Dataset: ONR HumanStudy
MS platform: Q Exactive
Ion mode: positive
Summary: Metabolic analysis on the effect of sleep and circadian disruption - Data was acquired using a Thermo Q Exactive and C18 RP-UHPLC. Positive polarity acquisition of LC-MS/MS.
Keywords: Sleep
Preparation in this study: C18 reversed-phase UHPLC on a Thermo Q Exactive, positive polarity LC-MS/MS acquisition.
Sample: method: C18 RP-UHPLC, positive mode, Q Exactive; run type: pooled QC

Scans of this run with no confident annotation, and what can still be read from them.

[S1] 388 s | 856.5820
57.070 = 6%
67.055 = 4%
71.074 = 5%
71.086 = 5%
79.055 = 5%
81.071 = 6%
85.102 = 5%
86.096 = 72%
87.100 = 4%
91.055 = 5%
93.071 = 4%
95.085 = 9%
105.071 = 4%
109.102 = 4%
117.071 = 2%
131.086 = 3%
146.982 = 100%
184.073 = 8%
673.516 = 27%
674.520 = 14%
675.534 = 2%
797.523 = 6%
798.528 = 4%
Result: Likely the lipid PC 40:6 (C48H84NO8P, [M+Na]+).
Peak assignments: 146.982 C2H5NaO4P+ | 109.102 C8H13+ | 95.085 C7H11+ | 91.055 C7H7+ | 86.096 C5H12N+ | 85.102 C6H13+ | 81.071 C6H9+ | 79.055 C6H7+ | 71.086 C5H11+ | 67.055 C5H7+ | 57.070 C4H9+

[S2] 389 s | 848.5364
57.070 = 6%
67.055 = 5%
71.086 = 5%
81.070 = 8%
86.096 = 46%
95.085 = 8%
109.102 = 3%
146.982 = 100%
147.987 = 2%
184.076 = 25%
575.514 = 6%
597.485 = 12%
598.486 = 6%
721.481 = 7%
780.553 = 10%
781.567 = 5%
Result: Ion formula probably C45H80NNaO10P+. This ion alone may not settle the call.
Peak assignments: 598.486 C38H64NO4+ | 184.076 C12H10NO+ | 146.982 C2H5NaO4P+ | 95.085 C7H11+ | 86.096 C5H12N+ | 81.070 C6H9+ | 71.086 C5H11+ | 67.055 C5H7+ | 57.070 C4H9+

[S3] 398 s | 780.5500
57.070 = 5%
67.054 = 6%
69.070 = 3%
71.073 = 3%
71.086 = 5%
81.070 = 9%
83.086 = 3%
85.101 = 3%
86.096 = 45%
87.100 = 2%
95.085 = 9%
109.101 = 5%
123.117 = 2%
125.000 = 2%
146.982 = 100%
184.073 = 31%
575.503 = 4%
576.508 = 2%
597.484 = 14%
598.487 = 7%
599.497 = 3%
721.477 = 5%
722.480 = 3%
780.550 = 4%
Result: C42H80NNaO8P+; most likely C42H80NO8P as [M+Na]+. No structure assigned. Likely class: Glycerophospholipids.
Peak assignments: 780.550 C42H80NNaO8P+ (precursor) | 721.477 C39H71NaO8P+ | 146.982 C2H5NaO4P+ | 109.101 C8H13+ | 95.085 C7H11+ | 86.096 C5H12N+ | 81.070 C6H9+ | 71.086 C5H11+ | 67.054 C5H7+ | 57.070 C4H9+

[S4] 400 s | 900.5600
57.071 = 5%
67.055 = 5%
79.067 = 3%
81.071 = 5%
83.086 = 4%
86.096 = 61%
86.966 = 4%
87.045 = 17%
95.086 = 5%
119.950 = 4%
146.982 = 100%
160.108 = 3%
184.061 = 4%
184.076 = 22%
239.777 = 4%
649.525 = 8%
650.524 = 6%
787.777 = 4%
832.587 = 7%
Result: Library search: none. Formula: undetermined.

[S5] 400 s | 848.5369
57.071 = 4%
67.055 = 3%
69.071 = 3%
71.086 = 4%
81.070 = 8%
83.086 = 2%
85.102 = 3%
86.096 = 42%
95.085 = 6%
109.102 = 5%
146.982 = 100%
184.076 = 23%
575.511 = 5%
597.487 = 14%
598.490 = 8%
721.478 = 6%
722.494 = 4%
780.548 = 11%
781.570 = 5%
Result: Ion formula probably C45H80NNaO10P+. This ion alone may not settle the call.
Peak assignments: 598.490 C33H70NNaO4P+ | 184.076 C12H10NO+ | 146.982 C2H5NaO4P+ | 109.102 C8H13+ | 95.085 C7H11+ | 86.096 C5H12N+ | 81.070 C6H9+ | 71.086 C5H11+

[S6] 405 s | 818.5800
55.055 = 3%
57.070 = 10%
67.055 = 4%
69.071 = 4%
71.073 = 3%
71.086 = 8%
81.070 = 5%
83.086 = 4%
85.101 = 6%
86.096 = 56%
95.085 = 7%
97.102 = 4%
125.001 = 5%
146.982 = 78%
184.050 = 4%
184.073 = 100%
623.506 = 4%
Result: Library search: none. Formula: undetermined.

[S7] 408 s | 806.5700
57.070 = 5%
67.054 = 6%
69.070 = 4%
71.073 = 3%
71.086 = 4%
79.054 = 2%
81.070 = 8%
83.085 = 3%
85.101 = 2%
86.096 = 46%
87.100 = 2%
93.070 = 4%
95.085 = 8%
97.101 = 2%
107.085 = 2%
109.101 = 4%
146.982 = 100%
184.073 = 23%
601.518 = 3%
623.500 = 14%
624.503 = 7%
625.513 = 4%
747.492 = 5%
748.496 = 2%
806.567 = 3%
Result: C44H82NNaO8P+; most likely C44H82NO8P as [M+Na]+. No structure assigned. Likely class: Glycerophospholipids.
Peak assignments: 806.567 C44H82NNaO8P+ (precursor) | 747.492 C41H73NaO8P+ | 146.982 C2H5NaO4P+ | 109.101 C8H13+ | 95.085 C7H11+ | 93.070 C7H9+ | 86.096 C5H12N+ | 81.070 C6H9+ | 67.054 C5H7+ | 57.070 C4H9+

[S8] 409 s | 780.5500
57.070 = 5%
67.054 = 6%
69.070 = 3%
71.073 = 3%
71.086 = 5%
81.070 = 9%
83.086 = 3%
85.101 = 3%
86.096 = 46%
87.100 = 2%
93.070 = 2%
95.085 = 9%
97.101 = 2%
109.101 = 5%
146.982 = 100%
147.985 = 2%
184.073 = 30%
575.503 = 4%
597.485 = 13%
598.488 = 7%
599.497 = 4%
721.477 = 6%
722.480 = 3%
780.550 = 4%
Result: C42H80NNaO8P+; most likely C42H80NO8P as [M+Na]+. No structure assigned. Likely class: Glycerophospholipids.
Peak assignments: 780.550 C42H80NNaO8P+ (precursor) | 721.477 C39H71NaO8P+ | 146.982 C2H5NaO4P+ | 109.101 C8H13+ | 95.085 C7H11+ | 86.096 C5H12N+ | 81.070 C6H9+ | 71.086 C5H11+ | 67.054 C5H7+ | 57.070 C4H9+

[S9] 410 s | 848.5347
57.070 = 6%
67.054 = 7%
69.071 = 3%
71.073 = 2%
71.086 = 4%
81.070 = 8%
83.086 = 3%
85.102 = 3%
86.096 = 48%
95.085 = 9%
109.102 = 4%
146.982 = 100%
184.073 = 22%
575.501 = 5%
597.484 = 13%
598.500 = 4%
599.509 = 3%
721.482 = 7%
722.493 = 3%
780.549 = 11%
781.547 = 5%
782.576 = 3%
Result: Ion formula probably C45H80NNaO10P+. This ion alone may not settle the call.
Peak assignments: 146.982 C2H5NaO4P+ | 95.085 C7H11+ | 86.096 C5H12N+ | 81.070 C6H9+ | 71.086 C5H11+ | 67.054 C5H7+ | 57.070 C4H9+

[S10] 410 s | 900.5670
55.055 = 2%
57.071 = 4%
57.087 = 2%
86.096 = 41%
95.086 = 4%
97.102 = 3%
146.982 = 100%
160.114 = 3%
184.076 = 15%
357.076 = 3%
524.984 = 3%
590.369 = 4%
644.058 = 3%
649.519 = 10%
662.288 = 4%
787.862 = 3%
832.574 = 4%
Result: Ion formula probably C49H84NNaO10P+. This ion alone may not settle the call.
Peak assignments: 184.076 C12H10NO+ | 146.982 C2H5NaO4P+ | 86.096 C5H12N+ | 57.071 C4H9+

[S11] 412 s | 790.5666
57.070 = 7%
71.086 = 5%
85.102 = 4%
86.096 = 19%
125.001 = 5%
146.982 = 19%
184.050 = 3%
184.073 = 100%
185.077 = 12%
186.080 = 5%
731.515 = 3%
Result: Ion formula probably C44H82NNaO7P+. Likely class: Glycerophospholipids.
Peak assignments: 146.982 C2H5NaO4P+ | 86.096 C5H12N+ | 71.086 C5H11+ | 57.070 C4H9+

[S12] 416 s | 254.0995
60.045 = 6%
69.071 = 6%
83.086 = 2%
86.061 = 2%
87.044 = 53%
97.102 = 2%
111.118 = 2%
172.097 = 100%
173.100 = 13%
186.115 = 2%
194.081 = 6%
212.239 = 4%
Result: [M+Na]+ of C10H17NO5; best candidate, uncertain: 2-[acetyl(2-acetyloxyethyl)amino]ethyl acetate, CC(=O)OCCN(CCOC(C)=O)C(C)=O.
Peak assignments: 194.081 C10H12NO3+ | 172.097 C8H14NO3+ | 87.044 C4H7O2+ | 69.071 C5H9+ | 60.045 C2H6NO+
Possible structures for C10H17NO5 [M+Na]+ (probability): 2-[acetyl(2-acetyloxyethyl)amino]ethyl acetate, CC(=O)OCCN(CCOC(C)=O)C(C)=O 0.64 | none of these 0.36

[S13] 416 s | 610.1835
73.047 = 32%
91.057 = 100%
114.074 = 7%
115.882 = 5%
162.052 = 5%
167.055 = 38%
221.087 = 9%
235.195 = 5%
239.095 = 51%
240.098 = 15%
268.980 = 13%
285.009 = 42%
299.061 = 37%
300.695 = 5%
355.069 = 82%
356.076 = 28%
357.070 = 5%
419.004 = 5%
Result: Reads as siloxane background ion.

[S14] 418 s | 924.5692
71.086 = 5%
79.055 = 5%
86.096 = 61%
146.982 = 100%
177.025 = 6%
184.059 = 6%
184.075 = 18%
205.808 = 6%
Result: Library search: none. Formula: undetermined.

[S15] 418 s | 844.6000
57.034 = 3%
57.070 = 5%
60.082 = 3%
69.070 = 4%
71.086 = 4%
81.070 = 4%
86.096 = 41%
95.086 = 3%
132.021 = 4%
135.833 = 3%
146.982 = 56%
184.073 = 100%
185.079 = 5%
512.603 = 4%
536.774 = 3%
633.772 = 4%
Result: Ion formula probably C44H88NNaO10P+. This ion alone may not settle the call.
Peak assignments: 146.982 C2H5NaO4P+ | 86.096 C5H12N+ | 71.086 C5H11+ | 69.070 C5H9+ | 57.070 C4H9+

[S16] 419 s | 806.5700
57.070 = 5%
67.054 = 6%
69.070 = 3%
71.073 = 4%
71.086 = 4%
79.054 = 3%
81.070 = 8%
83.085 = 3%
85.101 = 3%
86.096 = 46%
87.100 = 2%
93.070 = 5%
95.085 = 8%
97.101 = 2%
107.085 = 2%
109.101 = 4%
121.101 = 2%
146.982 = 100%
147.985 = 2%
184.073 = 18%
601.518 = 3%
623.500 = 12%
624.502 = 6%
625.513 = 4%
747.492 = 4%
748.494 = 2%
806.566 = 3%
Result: C44H82NNaO8P+; most likely C44H82NO8P as [M+Na]+. No structure assigned. Likely class: Glycerophospholipids.
Peak assignments: 806.566 C44H82NNaO8P+ (precursor) | 747.492 C41H73NaO8P+ | 146.982 C2H5NaO4P+ | 109.101 C8H13+ | 95.085 C7H11+ | 93.070 C7H9+ | 86.096 C5H12N+ | 81.070 C6H9+ | 67.054 C5H7+ | 57.070 C4H9+
